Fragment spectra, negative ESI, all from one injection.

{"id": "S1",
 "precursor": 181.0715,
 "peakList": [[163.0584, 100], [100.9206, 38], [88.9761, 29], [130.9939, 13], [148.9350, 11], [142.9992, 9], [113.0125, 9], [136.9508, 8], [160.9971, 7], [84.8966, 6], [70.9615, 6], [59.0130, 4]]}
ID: Best ion formula, uncertain: C6H13O6-. RT = 5.1 min CE 35.

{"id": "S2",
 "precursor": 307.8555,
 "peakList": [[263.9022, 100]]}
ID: Likely inorganic or metal-containing ion. Confidence 0.65. RT = 5.2 min CE 35.

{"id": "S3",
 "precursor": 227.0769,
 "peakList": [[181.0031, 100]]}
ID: The ion is C7H15O8-. A better scan would help confirm this. Some main peaks are unassigned, so the spectrum may be mixed. The spectrum may be mixed. RT = 5.2 min CE 35.

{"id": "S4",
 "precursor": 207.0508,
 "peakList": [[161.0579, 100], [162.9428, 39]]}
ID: Best ion formula, uncertain: C7H11O7-. A better scan would help confirm this. Some main peaks are unassigned, so the spectrum may be mixed. The spectrum may be mixed. RT = 5.3 min CE 35.

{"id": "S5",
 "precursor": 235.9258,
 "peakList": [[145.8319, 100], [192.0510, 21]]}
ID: Likely inorganic or metal-containing ion. Confidence 0.65. The spectrum may be mixed. RT = 5.3 min CE 35.

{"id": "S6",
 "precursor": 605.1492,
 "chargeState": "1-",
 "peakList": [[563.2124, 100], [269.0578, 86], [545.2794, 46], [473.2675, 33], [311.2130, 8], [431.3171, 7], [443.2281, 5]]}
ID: Best ion formula, uncertain: C28H29O15-. A better scan would help confirm this. Some main peaks are unassigned, so the spectrum may be mixed. RT = 5.4 min CE 35.

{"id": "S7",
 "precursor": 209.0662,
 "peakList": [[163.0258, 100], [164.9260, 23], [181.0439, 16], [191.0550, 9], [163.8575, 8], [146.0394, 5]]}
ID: Best ion formula, uncertain: C7H13O7-. This ion alone may not settle the call. Confidence 0.62. The spectrum may be mixed. RT = 5.4 min CE 35.
Peak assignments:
  m/z 163.0258 C5H7O6- (loss of C2H6O)

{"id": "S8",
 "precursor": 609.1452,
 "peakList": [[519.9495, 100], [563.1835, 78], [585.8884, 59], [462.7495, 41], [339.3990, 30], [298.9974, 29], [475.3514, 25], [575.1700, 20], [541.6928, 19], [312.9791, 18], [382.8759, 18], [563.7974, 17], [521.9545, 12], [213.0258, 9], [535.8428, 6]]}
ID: Best ion formula, uncertain: C27H29O16-. Some main peaks are unassigned, so the spectrum may be mixed. RT = 5.5 min CE 35.

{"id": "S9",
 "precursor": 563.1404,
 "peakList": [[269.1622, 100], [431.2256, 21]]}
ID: Best ion formula, uncertain: C26H27O14-. This ion alone may not settle the call. The spectrum may be mixed. RT = 5.5 min CE 35.

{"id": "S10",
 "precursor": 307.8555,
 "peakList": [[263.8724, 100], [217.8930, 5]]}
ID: Best ion formula, uncertain: C7H4Br2NO3-. A better scan would help confirm this. Some main peaks are unassigned, so the spectrum may be mixed. RT = 5.6 min CE 35.

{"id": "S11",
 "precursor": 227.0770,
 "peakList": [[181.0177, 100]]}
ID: The ion is C7H15O8-. A better scan would help confirm this. Some main peaks are unassigned, so the spectrum may be mixed. RT = 5.6 min CE 35.

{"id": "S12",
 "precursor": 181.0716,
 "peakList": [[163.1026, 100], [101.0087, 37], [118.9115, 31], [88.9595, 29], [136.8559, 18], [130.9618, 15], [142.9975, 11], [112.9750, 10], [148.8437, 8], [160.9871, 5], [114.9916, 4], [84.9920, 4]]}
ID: Best ion formula, uncertain: C6H13O6-. This ion alone may not settle the call. Some main peaks are unassigned, so the spectrum may be mixed. RT = 5.6 min CE 35.

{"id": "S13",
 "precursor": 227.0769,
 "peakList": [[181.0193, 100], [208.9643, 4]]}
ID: The ion is C7H15O8-. A better scan would help confirm this. Some main peaks are unassigned, so the spectrum may be mixed. RT = 5.7 min CE 35.

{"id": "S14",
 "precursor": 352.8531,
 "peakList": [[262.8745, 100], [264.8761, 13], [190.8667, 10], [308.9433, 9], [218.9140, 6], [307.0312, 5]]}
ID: Likely inorganic or metal-containing ion. Confidence 0.80. RT = 5.7 min CE 35.

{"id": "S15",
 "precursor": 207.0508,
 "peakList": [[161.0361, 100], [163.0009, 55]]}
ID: The ion is C7H11O7-. A better scan would help confirm this. Some main peaks are unassigned, so the spectrum may be mixed. RT = 5.7 min CE 35.

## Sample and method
Listed for the study as a whole: Petroselinum crispum, blank sample
Acquired on: LTQ-FT (Thermo Fisher Scientific)
This injection: tissue: root; treatment: cultivation shelf grown; organism: Petroselinum crispum; cultivar: Paramount
Study: LC-MS analysis of parsley
Accession: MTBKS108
